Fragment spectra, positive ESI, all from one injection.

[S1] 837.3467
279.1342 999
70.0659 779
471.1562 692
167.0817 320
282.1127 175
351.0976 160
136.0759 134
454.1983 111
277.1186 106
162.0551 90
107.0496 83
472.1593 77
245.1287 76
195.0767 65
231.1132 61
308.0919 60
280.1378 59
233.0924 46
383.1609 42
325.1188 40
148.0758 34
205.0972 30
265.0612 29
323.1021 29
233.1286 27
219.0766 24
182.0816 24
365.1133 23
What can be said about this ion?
Small ions: 167.0817 C8H11N2O2+, 136.0759 C8H10NO+, 107.0496 C7H7O+. Retention 1990 s.

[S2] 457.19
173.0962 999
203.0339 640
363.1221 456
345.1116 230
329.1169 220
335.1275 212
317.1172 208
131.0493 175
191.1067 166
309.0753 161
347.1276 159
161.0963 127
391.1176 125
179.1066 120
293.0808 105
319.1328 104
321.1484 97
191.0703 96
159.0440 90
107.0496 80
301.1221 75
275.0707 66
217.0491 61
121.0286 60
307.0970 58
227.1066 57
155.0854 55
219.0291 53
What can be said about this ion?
Probably not a sample metabolite as such: calcium adduct ion, CaC18H38O8Cl+. Confidence 0.53. Retention 1994 s.

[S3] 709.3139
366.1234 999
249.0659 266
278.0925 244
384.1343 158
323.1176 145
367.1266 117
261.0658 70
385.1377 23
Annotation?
No annotation. Retention 1985 s.

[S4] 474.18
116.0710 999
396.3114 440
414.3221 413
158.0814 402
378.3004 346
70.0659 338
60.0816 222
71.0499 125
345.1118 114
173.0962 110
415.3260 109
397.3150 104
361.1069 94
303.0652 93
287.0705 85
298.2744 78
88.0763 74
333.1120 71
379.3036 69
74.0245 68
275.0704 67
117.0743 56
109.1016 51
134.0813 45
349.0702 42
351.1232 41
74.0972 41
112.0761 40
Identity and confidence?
Small ions: 158.0814 C7H12NO3+, 116.0710 C5H10NO2+, 109.1016 C8H13+. Retention 1986 s.

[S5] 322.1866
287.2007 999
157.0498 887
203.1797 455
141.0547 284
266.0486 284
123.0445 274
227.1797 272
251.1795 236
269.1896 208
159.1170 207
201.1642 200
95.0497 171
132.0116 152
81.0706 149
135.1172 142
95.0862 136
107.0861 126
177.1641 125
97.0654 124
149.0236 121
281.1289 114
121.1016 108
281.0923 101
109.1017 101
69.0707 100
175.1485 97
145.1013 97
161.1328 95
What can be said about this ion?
Small ions: 121.1016 C9H13+, 109.1017 C8H13+, 107.0861 C8H11+, 97.0654 C6H9O+, 95.0862 C7H11+, 95.0497 C6H7O+. Retention 1986 s.

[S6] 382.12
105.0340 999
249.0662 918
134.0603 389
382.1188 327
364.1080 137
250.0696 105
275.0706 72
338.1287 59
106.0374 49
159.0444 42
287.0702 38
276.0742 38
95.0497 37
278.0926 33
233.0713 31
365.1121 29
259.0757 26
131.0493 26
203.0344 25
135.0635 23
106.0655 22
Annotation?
No annotation. Retention 1993 s.

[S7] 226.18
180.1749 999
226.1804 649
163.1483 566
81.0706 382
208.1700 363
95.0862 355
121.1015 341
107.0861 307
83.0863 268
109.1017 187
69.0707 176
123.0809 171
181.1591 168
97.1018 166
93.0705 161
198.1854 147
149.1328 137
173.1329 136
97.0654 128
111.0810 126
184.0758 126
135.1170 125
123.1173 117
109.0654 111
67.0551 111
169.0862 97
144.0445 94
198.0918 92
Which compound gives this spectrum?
Small ions: 163.1483 C12H19+, 149.1328 C11H17+, 135.1170 C10H15+, 123.1173 C9H15+, 123.0809 C8H11O+, 121.1015 C9H13+, 111.0810 C7H11O+, 109.1017 C8H13+, 109.0654 C7H9O+, 107.0861 C8H11+, 97.1018 C7H13+. Retention 1992 s.

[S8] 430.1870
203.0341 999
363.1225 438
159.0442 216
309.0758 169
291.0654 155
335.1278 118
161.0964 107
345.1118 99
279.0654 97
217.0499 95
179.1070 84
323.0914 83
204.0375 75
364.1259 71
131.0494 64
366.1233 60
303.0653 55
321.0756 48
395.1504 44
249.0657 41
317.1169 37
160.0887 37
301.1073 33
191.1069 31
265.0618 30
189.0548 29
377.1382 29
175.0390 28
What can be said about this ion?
Likely metal adduct ion. Confidence 0.54. Retention 1987 s.

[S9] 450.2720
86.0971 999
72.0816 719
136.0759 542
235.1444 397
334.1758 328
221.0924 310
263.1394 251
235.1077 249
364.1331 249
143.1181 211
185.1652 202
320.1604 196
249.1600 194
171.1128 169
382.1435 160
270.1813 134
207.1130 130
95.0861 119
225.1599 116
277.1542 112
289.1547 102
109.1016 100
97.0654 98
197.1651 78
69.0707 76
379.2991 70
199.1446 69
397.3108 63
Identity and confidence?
Small ions: 171.1128 C8H15N2O2+, 143.1181 C7H15N2O+, 136.0759 C8H10NO+, 109.1016 C8H13+, 97.0654 C6H9O+, 95.0861 C7H11+. Possible markers: 136.0759 (tyrosine immonium). Retention 1989 s.

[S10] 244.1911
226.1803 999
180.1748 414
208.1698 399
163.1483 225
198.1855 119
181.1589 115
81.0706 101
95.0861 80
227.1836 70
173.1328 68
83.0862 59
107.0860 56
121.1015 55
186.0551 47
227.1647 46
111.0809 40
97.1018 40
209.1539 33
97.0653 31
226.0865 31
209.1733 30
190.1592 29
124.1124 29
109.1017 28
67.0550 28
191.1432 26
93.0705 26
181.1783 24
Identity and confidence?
Small ions: 95.0861 C7H11+. Retention 1993 s.

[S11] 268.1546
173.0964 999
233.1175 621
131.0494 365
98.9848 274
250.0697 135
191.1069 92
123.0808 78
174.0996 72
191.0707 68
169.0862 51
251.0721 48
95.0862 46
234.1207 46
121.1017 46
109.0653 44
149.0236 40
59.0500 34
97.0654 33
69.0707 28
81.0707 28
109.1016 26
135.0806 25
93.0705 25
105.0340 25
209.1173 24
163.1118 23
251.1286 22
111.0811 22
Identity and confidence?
Small ions: 169.0862 C9H13O3+, 123.0808 C8H11O+. Retention 1995 s.

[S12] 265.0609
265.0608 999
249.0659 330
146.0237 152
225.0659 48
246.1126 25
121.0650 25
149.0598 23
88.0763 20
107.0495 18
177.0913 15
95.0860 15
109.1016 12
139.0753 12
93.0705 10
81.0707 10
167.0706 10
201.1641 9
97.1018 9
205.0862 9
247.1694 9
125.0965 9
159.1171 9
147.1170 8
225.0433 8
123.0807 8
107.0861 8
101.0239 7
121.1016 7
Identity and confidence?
Small ions: 121.0650 C8H9O+, 107.0495 C7H7O+, 88.0763 C4H10NO+. Retention 1994 s.

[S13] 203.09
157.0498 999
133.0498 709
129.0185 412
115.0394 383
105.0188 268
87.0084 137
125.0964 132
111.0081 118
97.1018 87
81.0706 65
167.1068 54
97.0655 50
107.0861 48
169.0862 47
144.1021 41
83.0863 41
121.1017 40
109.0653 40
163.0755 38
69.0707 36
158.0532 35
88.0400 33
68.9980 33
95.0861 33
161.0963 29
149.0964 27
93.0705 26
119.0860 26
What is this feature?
Small ions: 157.0498 C7H9O4+, 133.0498 C5H9O4+, 129.0185 C5H5O4+, 125.0964 C8H13O+, 115.0394 C5H7O3+, 105.0188 C3H5O4+. Retention 1993 s.

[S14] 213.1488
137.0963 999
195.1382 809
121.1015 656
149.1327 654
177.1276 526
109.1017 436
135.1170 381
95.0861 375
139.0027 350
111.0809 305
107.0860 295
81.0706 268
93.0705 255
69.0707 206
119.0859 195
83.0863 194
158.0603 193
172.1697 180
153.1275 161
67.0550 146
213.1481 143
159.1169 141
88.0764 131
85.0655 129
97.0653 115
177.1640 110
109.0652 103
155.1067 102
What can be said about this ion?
Small ions: 155.1067 C9H15O2+, 153.1275 C10H17O+, 149.1327 C11H17+, 137.0963 C9H13O+, 135.1170 C10H15+, 121.1015 C9H13+, 111.0809 C7H11O+, 109.1017 C8H13+, 109.0652 C7H9O+, 107.0860 C8H11+, 97.0653 C6H9O+, 95.0861 C7H11+, 93.0705 C7H9+. Retention 1995 s.

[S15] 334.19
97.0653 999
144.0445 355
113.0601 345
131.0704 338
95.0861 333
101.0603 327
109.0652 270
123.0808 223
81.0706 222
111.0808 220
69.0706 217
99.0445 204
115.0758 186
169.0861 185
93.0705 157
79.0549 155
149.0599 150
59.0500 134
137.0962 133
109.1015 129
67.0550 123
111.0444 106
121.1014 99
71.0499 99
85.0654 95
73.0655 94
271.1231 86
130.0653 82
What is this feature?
Small ions: 137.0962 C9H13O+, 131.0704 C6H11O3+, 130.0653 C9H8N+, 123.0808 C8H11O+, 121.1014 C9H13+, 115.0758 C6H11O2+, 113.0601 C6H9O2+, 111.0808 C7H11O+, 111.0444 C6H7O2+, 109.1015 C8H13+, 109.0652 C7H9O+, 101.0603 C5H9O2+, 99.0445 C5H7O2+, 97.0653 C6H9O+, 95.0861 C7H11+, 93.0705 C7H9+, 85.0654 C5H9O+. Retention 1997 s.

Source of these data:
Sample origin: Aspergillus terreus
Mass spectrometer: Q Exactive
Dataset: FAC-MS A terreus
